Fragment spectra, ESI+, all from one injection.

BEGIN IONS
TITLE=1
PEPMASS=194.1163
90.902 85
97.014 48
105.073 57
107.050 885 C7H7O+
107.959 79
127.955 72
134.033 81
135.045 999 C8H7O2+
137.052 109
148.968 101
160.910 127
162.927 85
168.907 66
169.037 46
170.919 77
170.967 72
183.905 63
186.937 68
187.961 68
188.920 90
192.111 55
194.117 208
END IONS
Ion formula C11H16NO2+; adduct and structure open. This scan alone may not settle the call. Estimated probability 0.97. Eluted at 0.9 min.

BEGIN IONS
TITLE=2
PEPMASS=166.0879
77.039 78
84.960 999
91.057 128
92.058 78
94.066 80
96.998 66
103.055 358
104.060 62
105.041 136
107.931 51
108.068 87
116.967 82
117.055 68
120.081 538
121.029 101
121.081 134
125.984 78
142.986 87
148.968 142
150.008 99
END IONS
Precursor loses C2H7N to 121.029, CH2O2 to 120.081. By mass alone: 120.081 C8H10N+, 103.055 C8H7+, 94.066 C6H8N+, 77.039 C6H5+. Eluted at 1.1 min.

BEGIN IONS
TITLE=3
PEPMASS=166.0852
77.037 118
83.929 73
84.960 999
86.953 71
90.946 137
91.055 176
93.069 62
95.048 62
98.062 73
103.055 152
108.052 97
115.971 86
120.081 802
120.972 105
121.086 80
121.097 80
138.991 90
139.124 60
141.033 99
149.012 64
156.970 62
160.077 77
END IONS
Tentative composition C9H12NO2+. This scan alone may not settle the call. Some main peaks are unassigned, so the spectrum may be mixed. Eluted at 1.1 min.

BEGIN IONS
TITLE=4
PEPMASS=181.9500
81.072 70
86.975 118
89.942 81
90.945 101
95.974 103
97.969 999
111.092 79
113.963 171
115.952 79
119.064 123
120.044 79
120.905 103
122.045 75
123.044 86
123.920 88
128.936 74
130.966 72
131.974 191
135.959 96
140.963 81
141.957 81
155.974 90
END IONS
Likely inorganic or metal-containing ion. Estimated probability 0.65. Eluted at 1.1 min.

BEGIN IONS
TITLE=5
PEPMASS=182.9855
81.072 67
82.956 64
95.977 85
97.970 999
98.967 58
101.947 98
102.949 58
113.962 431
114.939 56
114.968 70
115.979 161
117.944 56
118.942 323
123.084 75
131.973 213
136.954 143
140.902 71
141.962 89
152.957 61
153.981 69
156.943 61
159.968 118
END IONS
Likely inorganic or metal-containing ion. Estimated probability 0.80. Eluted at 1.1 min.

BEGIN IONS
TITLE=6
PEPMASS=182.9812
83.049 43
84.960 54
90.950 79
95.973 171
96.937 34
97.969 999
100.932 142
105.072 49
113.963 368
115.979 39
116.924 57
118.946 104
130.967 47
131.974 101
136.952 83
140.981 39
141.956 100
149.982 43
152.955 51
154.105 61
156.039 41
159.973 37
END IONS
Likely inorganic or metal-containing ion. Estimated probability 0.65. Eluted at 1.2 min.

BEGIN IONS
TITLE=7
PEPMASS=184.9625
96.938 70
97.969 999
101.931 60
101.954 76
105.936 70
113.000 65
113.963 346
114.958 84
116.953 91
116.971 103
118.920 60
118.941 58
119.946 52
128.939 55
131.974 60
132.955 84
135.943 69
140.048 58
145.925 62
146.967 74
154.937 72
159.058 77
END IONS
Likely inorganic or metal-containing ion. Estimated probability 0.65. Eluted at 1.7 min.

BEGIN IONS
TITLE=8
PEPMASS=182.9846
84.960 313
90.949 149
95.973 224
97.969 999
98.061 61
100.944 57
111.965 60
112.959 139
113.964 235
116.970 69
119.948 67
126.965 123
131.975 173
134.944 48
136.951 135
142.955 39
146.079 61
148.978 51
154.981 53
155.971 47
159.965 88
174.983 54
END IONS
Likely inorganic or metal-containing ion. Estimated probability 0.65. Eluted at 1.7 min.

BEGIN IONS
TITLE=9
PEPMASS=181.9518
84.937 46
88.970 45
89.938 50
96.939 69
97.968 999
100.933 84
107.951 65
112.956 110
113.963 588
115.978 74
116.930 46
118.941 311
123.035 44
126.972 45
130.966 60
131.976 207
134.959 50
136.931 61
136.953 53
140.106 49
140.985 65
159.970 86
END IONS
Likely inorganic or metal-containing ion. Estimated probability 0.80. Eluted at 1.8 min.

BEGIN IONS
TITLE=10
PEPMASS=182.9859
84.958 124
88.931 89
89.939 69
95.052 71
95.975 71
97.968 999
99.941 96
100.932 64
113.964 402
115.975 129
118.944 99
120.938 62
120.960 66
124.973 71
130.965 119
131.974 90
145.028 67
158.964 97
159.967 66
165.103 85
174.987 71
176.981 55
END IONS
Likely inorganic or metal-containing ion. Estimated probability 0.80. Eluted at 2.1 min.

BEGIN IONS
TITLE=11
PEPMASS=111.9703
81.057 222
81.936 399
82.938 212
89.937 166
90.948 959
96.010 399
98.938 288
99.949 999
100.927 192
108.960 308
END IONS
Likely inorganic or metal-containing ion. Estimated probability 0.65. Eluted at 2.1 min.

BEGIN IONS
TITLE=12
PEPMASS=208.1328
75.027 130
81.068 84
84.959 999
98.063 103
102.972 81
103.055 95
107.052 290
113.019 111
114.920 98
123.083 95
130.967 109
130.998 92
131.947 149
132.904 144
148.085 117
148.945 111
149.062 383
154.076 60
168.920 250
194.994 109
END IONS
Tentative composition C12H18NO2+. Some main peaks are unassigned, so the spectrum may be mixed. Eluted at 2.3 min.

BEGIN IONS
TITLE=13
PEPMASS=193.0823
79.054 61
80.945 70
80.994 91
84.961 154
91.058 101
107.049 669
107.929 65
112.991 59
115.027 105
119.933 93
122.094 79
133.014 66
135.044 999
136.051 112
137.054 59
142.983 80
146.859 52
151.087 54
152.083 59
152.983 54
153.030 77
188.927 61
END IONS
Tentative composition C9H14NaO3+. This scan alone may not settle the call. Eluted at 2.4 min.

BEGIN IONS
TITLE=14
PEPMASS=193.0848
77.036 72
84.959 64
107.051 233
107.932 97
115.957 48
132.898 45
133.063 66
135.044 999 C8H7O2+
136.046 63
145.014 61
146.096 45
147.082 55
150.104 61
150.984 73
152.929 55
153.967 33
164.983 46
168.945 63
170.856 63
END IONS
Ion formula C11H13O3+; adduct and structure open. This scan alone may not settle the call. Estimated probability 0.97. Eluted at 2.8 min.
Ranked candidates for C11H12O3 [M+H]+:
  Piperonyl acetone, CC(=O)CCc1ccc2c(c1)OCO2: 0.18
  something else: 0.82

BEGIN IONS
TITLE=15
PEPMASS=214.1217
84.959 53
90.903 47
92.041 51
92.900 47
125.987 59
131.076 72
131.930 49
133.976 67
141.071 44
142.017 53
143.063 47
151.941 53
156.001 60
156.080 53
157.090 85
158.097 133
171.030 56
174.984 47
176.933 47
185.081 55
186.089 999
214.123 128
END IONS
Ion formula C14H16NO+; adduct and structure open. This scan alone may not settle the call. Some main peaks are unassigned, so the spectrum may be mixed. Eluted at 2.9 min.

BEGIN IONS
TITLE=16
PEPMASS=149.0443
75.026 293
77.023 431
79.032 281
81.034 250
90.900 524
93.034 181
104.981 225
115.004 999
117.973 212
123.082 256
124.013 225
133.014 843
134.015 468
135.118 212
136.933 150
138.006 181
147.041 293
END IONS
Ion C5H9O5+, likely [M+H]+ of C5H8O5; structure open. Some main peaks are unassigned, so the spectrum may be mixed. Eluted at 2.9 min.

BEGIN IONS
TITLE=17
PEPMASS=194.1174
76.926 46
79.055 139 C6H7+
90.909 52
93.073 49
100.077 58
106.976 44
107.048 796
108.052 47
118.045 59
127.962 44
129.065 57
130.934 68
130.981 49
135.044 999 C8H7O2+
136.048 76
150.120 56
152.019 48
155.055 57
161.007 91
164.127 73
167.053 61
179.987 52
END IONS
Ion formula C11H16NO2+; adduct and structure open. This scan alone may not settle the call. Estimated probability 0.97. Eluted at 2.9 min.

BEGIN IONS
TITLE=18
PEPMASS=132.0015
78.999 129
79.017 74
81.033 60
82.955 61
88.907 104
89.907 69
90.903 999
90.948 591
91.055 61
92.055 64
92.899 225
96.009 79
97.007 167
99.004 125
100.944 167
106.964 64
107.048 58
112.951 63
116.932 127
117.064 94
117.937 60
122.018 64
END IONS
Likely inorganic or metal-containing ion. Estimated probability 0.65. Eluted at 3.0 min.

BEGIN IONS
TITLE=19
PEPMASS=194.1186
79.057 59
84.959 45
85.944 58
95.049 56 C6H7O+
105.044 49
107.051 636
108.050 87
116.997 65
117.030 93
134.071 107
135.043 999 C8H7O2+
136.047 82
138.966 82
170.906 49
170.963 91
171.046 73
174.094 59
186.937 54
194.115 133
END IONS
Ion formula C11H16NO2+; adduct and structure open. This scan alone may not settle the call. Estimated probability 0.97. Eluted at 3.6 min.

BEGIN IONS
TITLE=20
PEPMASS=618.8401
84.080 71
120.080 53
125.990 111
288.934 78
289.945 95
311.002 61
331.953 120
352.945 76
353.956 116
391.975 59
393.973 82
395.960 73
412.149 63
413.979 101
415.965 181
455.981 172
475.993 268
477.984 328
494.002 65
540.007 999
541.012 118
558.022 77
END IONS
Likely inorganic or metal-containing ion. Estimated probability 0.65. Eluted at 3.6 min.

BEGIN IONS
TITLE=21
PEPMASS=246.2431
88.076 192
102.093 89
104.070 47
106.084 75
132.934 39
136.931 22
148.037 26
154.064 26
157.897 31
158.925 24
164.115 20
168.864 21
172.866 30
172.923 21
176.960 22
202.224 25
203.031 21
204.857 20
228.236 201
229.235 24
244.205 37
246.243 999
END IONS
Tentative composition C14H32NO2+. Eluted at 3.6 min.

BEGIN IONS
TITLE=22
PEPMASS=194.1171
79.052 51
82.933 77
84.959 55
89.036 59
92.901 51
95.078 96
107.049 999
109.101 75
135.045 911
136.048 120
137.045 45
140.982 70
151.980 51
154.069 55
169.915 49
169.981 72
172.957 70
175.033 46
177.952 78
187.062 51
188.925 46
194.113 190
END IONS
Ion formula C11H16NO2+; adduct and structure open. This scan alone may not settle the call. Eluted at 4.2 min.

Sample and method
MS platform: maXis
Method: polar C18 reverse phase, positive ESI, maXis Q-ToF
Run type: blank
Dataset: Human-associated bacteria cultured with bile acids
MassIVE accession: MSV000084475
